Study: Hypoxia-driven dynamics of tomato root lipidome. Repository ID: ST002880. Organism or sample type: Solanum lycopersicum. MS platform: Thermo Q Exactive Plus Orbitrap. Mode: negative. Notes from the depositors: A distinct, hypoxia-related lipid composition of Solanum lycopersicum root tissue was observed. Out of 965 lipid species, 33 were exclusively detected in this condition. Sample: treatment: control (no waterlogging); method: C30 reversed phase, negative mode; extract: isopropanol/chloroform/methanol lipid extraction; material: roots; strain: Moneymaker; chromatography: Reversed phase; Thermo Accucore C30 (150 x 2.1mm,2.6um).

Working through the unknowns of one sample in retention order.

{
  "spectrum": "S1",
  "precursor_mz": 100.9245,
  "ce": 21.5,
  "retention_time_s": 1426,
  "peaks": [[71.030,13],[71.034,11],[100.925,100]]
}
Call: Reads as inorganic or metal-containing ion. A better scan would help confirm this. The spectrum may be mixed.

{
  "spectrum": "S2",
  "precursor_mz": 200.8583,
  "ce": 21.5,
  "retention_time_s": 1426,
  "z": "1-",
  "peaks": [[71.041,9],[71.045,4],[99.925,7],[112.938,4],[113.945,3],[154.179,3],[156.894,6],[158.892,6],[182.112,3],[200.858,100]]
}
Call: Reads as inorganic or metal-containing ion. A better scan would help confirm this.

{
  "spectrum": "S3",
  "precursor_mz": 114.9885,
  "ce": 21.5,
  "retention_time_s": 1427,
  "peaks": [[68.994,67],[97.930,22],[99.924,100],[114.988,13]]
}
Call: Reads as inorganic or metal-containing ion. A better scan would help confirm this. The spectrum may be mixed.

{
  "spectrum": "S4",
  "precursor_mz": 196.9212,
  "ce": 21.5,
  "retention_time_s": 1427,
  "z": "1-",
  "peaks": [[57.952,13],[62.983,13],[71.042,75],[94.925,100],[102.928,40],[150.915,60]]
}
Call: Reads as inorganic or metal-containing ion.

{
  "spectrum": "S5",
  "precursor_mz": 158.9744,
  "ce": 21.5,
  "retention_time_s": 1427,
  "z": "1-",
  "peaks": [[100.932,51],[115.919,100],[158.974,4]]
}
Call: Reads as inorganic or metal-containing ion.

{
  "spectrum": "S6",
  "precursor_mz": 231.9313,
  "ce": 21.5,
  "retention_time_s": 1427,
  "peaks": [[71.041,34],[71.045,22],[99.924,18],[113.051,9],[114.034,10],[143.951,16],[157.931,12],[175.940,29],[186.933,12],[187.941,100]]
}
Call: Reads as inorganic or metal-containing ion.

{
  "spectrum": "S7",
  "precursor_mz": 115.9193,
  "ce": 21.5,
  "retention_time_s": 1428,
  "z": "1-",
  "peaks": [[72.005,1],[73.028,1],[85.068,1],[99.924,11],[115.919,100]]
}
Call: Reads as inorganic or metal-containing ion.

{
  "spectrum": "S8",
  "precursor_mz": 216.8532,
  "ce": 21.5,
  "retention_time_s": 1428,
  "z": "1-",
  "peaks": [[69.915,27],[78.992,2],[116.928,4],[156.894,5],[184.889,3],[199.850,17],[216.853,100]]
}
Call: Reads as inorganic or metal-containing ion.

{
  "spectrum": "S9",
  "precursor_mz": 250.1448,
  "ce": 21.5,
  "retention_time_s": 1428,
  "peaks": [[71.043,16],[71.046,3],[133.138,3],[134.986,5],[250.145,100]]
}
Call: Reads as inorganic or metal-containing ion. A better scan would help confirm this.

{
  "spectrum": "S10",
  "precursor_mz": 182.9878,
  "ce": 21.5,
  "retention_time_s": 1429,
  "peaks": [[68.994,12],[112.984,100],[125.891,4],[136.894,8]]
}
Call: Reads as inorganic or metal-containing ion.

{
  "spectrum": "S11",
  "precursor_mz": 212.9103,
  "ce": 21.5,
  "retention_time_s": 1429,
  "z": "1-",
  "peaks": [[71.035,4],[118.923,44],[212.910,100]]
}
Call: Reads as inorganic or metal-containing ion.

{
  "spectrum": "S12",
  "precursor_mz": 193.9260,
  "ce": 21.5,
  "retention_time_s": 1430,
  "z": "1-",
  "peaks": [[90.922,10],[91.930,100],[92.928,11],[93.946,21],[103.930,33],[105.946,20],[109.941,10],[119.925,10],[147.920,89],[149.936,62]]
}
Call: Reads as inorganic or metal-containing ion.

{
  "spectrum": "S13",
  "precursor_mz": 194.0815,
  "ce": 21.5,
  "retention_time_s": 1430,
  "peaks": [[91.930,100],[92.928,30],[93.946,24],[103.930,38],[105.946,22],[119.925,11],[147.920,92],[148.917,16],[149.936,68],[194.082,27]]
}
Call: Reads as inorganic or metal-containing ion. The spectrum may be mixed.

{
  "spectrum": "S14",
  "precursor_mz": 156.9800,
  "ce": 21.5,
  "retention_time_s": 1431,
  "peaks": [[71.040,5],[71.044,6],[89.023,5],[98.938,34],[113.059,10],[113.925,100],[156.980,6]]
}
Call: Reads as inorganic or metal-containing ion.

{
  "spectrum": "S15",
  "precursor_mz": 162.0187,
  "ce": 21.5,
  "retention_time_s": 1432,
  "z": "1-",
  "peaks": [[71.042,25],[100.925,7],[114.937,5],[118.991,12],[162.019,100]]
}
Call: Reads as inorganic or metal-containing ion. A better scan would help confirm this.

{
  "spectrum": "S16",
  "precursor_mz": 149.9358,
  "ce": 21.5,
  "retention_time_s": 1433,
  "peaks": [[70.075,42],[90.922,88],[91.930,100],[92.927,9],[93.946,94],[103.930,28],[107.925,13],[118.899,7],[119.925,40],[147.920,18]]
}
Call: Reads as inorganic or metal-containing ion.

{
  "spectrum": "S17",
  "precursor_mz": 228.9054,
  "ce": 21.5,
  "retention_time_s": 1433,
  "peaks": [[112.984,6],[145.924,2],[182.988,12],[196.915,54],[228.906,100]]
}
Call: Reads as inorganic or metal-containing ion.

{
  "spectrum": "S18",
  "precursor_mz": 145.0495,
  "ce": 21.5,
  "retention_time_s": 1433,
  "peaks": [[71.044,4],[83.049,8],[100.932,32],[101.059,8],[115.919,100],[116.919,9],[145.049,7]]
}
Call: Reads as inorganic or metal-containing ion. The spectrum may be mixed.

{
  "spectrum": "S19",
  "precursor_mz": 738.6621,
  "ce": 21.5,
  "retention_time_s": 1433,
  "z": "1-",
  "peaks": [[71.042,13],[71.046,6],[76.964,7],[155.122,4],[692.657,100,"C44H86NO4- (CH2O2 lost)"]]
}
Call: Ion formula probably C45H88NO6-. Likely class: Sphingolipids. A better scan would help confirm this.

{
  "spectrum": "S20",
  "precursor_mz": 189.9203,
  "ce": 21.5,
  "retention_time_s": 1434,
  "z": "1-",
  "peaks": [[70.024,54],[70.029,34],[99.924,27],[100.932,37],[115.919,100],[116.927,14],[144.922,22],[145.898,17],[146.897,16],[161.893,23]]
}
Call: Reads as inorganic or metal-containing ion.

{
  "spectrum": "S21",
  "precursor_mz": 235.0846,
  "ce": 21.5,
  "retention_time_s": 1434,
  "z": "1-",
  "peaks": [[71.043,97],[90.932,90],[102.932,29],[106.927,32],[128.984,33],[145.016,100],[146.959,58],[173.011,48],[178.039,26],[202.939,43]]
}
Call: Reads as inorganic or metal-containing ion. A better scan would help confirm this.

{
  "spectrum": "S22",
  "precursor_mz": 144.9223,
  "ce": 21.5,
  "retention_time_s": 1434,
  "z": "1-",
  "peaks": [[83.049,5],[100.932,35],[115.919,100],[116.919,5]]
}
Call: Reads as inorganic or metal-containing ion.

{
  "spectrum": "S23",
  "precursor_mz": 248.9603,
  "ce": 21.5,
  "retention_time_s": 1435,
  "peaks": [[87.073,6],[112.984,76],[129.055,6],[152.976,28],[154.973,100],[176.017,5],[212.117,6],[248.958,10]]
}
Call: Reads as inorganic or metal-containing ion.

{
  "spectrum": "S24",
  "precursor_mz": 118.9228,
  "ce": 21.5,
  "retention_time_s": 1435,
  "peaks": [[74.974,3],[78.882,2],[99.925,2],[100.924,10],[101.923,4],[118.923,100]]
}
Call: Reads as inorganic or metal-containing ion. The spectrum may be mixed.

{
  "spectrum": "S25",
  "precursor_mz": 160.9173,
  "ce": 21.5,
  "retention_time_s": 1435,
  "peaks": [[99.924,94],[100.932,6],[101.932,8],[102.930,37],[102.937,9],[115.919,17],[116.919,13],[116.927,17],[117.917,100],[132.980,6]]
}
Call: Reads as inorganic or metal-containing ion. The spectrum may be mixed.

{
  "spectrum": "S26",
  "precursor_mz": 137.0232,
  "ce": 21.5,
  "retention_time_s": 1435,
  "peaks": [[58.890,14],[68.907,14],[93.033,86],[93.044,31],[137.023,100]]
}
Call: Reads as inorganic or metal-containing ion. A better scan would help confirm this.

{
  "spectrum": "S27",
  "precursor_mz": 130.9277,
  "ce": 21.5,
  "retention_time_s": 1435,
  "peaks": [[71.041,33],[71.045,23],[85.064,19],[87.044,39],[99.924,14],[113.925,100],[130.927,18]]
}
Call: Reads as inorganic or metal-containing ion. A better scan would help confirm this. The spectrum may be mixed.

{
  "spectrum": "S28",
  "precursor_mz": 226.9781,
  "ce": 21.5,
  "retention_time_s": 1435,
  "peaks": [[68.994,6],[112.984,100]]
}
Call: Reads as inorganic or metal-containing ion. A better scan would help confirm this.

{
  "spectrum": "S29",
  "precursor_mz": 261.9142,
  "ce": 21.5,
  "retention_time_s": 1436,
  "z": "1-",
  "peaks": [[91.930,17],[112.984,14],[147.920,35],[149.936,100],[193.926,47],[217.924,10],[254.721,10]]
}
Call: Reads as inorganic or metal-containing ion.

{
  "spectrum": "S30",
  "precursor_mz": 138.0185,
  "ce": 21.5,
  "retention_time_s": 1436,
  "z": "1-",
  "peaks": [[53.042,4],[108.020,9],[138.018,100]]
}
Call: Reads as inorganic or metal-containing ion. A better scan would help confirm this.
